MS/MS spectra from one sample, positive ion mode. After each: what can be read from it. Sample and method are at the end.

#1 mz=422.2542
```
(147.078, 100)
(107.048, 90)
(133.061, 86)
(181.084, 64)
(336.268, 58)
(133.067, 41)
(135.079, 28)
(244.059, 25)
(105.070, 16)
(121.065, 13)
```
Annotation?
Best ion formula, uncertain: C23H36NO6+. This ion alone may not settle the call. Retention 644 s.

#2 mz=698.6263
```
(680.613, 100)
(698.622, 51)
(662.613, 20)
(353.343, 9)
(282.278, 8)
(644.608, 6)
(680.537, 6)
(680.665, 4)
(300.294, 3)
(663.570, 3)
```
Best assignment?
Reads as inorganic or metal-containing ion. Retention 638 s.

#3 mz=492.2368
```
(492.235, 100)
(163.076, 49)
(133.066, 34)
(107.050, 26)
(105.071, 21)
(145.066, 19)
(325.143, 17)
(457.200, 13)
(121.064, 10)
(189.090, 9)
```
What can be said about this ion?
Likely formula C29H30O6 ([M+NH4]+, ion C29H34NO6+). Retention 641 s.
Ranked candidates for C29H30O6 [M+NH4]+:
  c1ccc(OCC2CO2)c(Cc2cccc(Cc3ccccc3OCC3CO3)c2OCC2CO2)c1 9%
  CC(c1ccc(OCC2CO2)cc1)(c1ccc(OCC2CO2)cc1)c1ccc(OCC2CO2)cc1 6%
  c1cc(OCC2CO2)ccc1Cc1ccc(Cc2ccc(OCC3CO3)cc2)c(OCC2CO2)c1 4%
  something else 81%
Annotated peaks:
  492.235 precursor
  457.200 C29H29O5+
  325.143 C20H21O4+
  189.090 C12H13O2+
  163.076 C10H11O2+
  145.066 C10H9O+
  133.066 C9H9O+
  121.064 C8H9O+
  107.050 C7H7O+
  105.071 C8H9+

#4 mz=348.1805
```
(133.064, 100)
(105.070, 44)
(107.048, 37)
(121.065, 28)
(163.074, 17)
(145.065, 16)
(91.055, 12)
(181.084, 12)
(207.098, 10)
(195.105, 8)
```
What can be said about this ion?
Likely formula C19H22O5 ([M+NH4]+, ion C19H26NO5+). Retention 641 s.
Ranked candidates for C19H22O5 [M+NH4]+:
  OCC(O)COc1ccc(Cc2ccc(OCC3CO3)cc2)cc1 14%
  OCC(O)COc1ccccc1Cc1ccccc1OCC1CO1 6%
  OCC(O)COc1ccccc1Cc1ccc(OCC2CO2)cc1 5%
  something else 75%
Annotated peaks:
  163.074 C10H11O2+
  145.065 C10H9O+
  133.064 C9H9O+
  121.065 C8H9O+
  107.048 C7H7O+
  105.070 C8H9+
  91.055 C7H7+

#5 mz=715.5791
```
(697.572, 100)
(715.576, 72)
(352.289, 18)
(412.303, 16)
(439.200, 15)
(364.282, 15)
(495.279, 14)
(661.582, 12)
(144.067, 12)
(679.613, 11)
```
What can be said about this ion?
Precursor loses H2O to 697.572. Tentative formulas, best first: C40H79N2O8+ (score 0.27, explains 59%); C47H75N2O3+ (score 0.21, explains 59%). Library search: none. Retention 649 s.

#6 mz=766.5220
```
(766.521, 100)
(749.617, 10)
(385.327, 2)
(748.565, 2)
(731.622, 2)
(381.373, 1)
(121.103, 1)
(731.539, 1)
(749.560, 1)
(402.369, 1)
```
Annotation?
Best ion formula, uncertain: C41H77KNO9+. This ion alone may not settle the call. Retention 644 s.

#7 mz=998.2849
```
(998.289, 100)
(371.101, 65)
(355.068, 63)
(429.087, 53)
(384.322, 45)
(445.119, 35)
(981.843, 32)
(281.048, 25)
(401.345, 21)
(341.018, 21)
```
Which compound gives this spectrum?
Formula: undetermined. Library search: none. Retention 641 s.

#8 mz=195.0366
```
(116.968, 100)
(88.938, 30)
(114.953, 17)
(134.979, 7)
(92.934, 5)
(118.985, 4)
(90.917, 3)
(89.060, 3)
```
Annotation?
Reads as inorganic or metal-containing ion. Retention 642 s.

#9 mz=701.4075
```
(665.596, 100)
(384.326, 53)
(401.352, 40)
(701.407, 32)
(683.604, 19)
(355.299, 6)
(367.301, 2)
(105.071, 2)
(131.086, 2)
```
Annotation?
Best ion formula, uncertain: C42H63KO4P+. This ion alone may not settle the call. Retention 654 s.

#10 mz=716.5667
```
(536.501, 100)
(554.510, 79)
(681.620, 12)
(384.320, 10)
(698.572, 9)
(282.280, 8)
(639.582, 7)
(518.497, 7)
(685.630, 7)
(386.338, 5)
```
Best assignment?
Likely formula C40H77NO9 ([M+H]+, ion C40H78NO9+). Retention 646 s.
Annotated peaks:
  554.510 C34H68NO4+
  536.501 C34H66NO3+
  518.497 C34H64NO2+
  282.280 C18H36NO+

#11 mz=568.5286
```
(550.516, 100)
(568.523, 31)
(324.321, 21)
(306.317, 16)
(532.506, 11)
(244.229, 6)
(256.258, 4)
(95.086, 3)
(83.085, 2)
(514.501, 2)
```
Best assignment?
A weak lead: Cer 35:1;O3, C35H69NO4, [M+H]+. Retention 651 s.
Annotated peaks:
  550.516 C35H68NO3+
  532.506 C35H66NO2+
  306.317 C21H40N+
  244.229 C14H30NO2+

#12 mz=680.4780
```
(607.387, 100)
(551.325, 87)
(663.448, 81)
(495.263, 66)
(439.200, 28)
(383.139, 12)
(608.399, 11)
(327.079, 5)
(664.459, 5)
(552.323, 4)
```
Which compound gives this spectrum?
[M+NH4]+ of C42H63O4P, probably Tris(2,4-di-tert-butylphenyl)phosphate, CC(C)(C)c1ccc(OP(=O)(Oc2ccc(C(C)(C)C)cc2C(C)(C)C)Oc2ccc(C(C)(C)C)cc2C(C)(C)C)c(C(C)(C)C)c1. Retention 652 s.
Ranked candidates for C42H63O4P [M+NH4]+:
  Tris(2,4-di-tert-butylphenyl)phosphate, CC(C)(C)c1ccc(OP(=O)(Oc2ccc(C(C)(C)C)cc2C(C)(C)C)Oc2ccc(C(C)(C)C)cc2C(C)(C)C)c(C(C)(C)C)c1 72%
  tris(3,5-ditert-butylphenyl) phosphate, CC(C)(C)c1cc(OP(=O)(Oc2cc(C(C)(C)C)cc(C(C)(C)C)c2)Oc2cc(C(C)(C)C)cc(C(C)(C)C)c2)cc(C(C)(C)C)c1 4%
  something else 24%
Annotated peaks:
  663.448 C42H64O4P+
  607.387 C38H56O4P+
  552.323 C33H47NO4P+
  551.325 C34H48O4P+
  495.263 C30H40O4P+
  439.200 C26H32O4P+
  383.139 C22H24O4P+

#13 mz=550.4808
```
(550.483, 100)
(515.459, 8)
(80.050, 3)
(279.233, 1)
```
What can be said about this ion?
The ion is C32H65NNaO4+. This ion alone may not settle the call. Retention 639 s.

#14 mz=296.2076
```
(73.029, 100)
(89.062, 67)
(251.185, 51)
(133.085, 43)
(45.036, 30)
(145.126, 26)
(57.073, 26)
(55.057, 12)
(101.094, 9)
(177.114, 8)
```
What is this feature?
Precursor loses CH3NO to 251.185. Low-mass fragments fit 73.029 C3H5O2+. Formula: undetermined. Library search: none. Retention 643 s.

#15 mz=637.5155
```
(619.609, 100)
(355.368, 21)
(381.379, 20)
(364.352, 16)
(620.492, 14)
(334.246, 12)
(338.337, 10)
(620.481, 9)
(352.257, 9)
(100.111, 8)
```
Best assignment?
Precursor loses NH3 to 620.492. Low-mass fragments fit 100.111 C6H14N+. Formula: undetermined. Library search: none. Retention 644 s.

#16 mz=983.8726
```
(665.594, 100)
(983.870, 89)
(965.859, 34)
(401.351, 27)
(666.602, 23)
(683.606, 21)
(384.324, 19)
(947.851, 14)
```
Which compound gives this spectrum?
Precursor loses H2O to 965.859, 2 H2O to 947.851. Formula: undetermined. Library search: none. Retention 649 s.

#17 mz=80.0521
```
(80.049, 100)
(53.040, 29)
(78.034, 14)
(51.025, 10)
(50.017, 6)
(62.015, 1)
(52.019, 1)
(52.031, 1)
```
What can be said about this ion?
The ion is C5H6N+. Retention 637 s.

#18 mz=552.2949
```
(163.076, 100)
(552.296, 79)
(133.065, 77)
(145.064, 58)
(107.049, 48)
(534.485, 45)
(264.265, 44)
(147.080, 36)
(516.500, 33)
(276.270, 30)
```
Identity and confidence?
Best ion formula, uncertain: C32H42NO7+. A better scan would help confirm this. Retention 641 s.
Annotated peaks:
  552.296 precursor
  276.270 C19H34N+
  163.076 C10H11O2+
  147.080 C10H11O+
  145.064 C10H9O+
  133.065 C9H9O+
  107.049 C7H7O+

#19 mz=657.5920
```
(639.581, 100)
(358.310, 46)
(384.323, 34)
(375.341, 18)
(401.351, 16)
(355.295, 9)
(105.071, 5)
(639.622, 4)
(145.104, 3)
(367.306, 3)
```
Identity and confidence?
Likely formula C42H76N2O3 ([M+H]+, ion C42H77N2O3+). Retention 636 s.
Annotated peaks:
  639.581 C42H75N2O2+
  401.351 C26H45N2O+
  384.323 C26H42NO+
  358.310 C24H40NO+
  355.295 C20H39N2O3+
  105.071 C8H9+

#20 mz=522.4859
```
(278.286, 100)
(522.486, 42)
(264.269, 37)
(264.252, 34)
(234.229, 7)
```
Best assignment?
A weak lead: Cer 33:2;O2, C33H63NO3, [M+H]+. Retention 646 s.
Annotated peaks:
  522.486 precursor
  278.286 C19H36N+
  264.269 C18H34N+

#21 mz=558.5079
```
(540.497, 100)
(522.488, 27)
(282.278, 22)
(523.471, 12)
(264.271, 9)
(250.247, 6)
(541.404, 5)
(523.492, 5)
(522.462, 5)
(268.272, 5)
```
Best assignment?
A weak lead: Cer 33:0;O4, C33H67NO5, [M+H]+. Retention 640 s.
Annotated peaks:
  540.497 C33H66NO4+
  523.471 C33H63O4+
  522.488 C33H64NO3+
  282.278 C18H36NO+

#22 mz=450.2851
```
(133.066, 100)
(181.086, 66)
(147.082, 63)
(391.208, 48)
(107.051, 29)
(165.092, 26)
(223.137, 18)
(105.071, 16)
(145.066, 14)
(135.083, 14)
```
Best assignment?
Likely formula C25H36O6 ([M+NH4]+, ion C25H40NO6+). Retention 642 s.
Annotated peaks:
  391.208 C22H31O6+
  181.086 C10H13O3+
  165.092 C10H13O2+
  147.082 C10H11O+
  145.066 C10H9O+
  105.071 C8H9+

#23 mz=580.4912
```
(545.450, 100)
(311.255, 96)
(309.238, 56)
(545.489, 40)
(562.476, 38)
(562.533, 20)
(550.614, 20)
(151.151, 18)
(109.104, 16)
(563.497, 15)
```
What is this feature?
The ion is C35H66NO5+. Retention 639 s.

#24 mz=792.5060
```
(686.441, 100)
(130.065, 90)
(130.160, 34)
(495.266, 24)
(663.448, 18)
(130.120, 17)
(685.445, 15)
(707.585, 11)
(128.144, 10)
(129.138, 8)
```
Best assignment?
Low-mass fragments fit 130.160 C8H20N+, 130.065 C9H8N+, 129.138 C7H17N2+, 128.144 C8H18N+. Commonly read as 130.065 (indole methylene), though other structures fit. Formula: undetermined. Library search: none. Retention 653 s.

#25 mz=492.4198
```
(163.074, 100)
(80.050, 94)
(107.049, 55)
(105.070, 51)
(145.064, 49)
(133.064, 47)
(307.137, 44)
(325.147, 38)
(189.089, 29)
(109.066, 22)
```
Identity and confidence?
Low-mass fragments fit 80.050 C5H6N+. Formula: undetermined. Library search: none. Retention 649 s.

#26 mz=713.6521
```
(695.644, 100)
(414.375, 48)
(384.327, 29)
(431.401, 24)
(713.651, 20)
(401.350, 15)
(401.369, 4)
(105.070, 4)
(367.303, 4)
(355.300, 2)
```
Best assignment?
Best ion formula, uncertain: C46H85N2O3+. Retention 656 s.
Annotated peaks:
  713.651 precursor
  695.644 C46H83N2O2+
  431.401 C28H51N2O+
  414.375 C28H48NO+
  401.350 C26H45N2O+
  384.327 C26H42NO+

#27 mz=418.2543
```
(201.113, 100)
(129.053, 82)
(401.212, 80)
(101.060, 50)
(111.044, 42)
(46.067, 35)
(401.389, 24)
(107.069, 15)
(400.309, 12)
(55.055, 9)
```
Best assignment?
Low-mass fragments fit 107.069 C4H11O3+, 55.055 C4H7+. Formula: undetermined. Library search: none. Retention 637 s.

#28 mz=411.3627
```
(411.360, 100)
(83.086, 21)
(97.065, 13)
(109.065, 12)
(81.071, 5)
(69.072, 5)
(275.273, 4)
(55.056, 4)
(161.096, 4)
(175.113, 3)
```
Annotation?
[M+H]+ of C29H46O; best candidate, uncertain: Stigmasta-4,22-dien-3-one, CCC(C=CC(C)C1CCC2C3CCC4=CC(=O)CCC4(C)C3CCC12C)C(C)C. Retention 639 s.
Ranked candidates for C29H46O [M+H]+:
  Stigmasta-4,22-dien-3-one, CCC(C=CC(C)C1CCC2C3CCC4=CC(=O)CCC4(C)C3CCC12C)C(C)C 54%
  something else 46%
Annotated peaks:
  411.360 precursor
  275.273 C20H35+
  175.113 C12H15O+
  161.096 C11H13O+
  109.065 C7H9O+
  97.065 C6H9O+
  83.086 C6H11+
  81.071 C6H9+

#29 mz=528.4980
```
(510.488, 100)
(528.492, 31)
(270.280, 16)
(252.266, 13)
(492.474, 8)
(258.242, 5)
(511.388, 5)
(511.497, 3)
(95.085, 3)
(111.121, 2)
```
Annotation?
A weak lead: Cer 32:0;O3, C32H65NO4, [M+H]+. Retention 639 s.
Annotated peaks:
  528.492 precursor
  510.488 C32H64NO3+
  492.474 C32H62NO2+
  270.280 C17H36NO+
  258.242 C15H32NO2+

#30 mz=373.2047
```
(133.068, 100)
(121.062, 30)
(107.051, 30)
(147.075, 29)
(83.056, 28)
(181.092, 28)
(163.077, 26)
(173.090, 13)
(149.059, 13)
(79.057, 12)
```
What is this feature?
Best ion formula, uncertain: C22H29O5+. This ion alone may not settle the call. Much of the strong signal is not assigned to this ion. Retention 642 s.

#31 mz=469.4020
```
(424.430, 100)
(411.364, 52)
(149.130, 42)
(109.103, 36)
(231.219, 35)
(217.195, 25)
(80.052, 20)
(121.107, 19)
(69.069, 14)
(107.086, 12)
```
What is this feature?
Low-mass fragments fit 109.103 C8H13+, 107.086 C8H11+, 69.069 C5H9+. Formula: undetermined. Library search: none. Retention 639 s.

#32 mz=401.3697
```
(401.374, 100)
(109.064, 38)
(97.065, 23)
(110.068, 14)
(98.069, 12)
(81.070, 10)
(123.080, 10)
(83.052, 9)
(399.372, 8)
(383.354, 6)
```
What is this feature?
Likely formula C28H46O ([M+H]+, ion C28H47O+). The selected precursor is its M+2 isotope peak. Retention 638 s.

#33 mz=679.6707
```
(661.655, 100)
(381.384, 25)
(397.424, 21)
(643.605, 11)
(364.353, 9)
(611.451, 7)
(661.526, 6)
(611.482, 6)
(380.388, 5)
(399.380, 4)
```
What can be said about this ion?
Likely formula C43H86N2O3 ([M+H]+, ion C43H87N2O3+). A better scan would help confirm this. Retention 643 s.
Annotated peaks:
  661.655 C43H85N2O2+
  399.380 C25H51O3+
  381.384 C24H49N2O+
  380.388 C25H50NO+

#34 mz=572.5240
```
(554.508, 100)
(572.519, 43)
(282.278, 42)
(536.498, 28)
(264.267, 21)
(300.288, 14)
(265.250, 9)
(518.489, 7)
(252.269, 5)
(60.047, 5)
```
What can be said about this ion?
The ion is C34H70NO5+. Retention 654 s.

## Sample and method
Source given for the study: unidentified soil organisms
Acquired on: TripleTOF 5600
Material: soil
Method: positive mode, TripleTOF 5600
Study: Nitrogen deposition soil samples
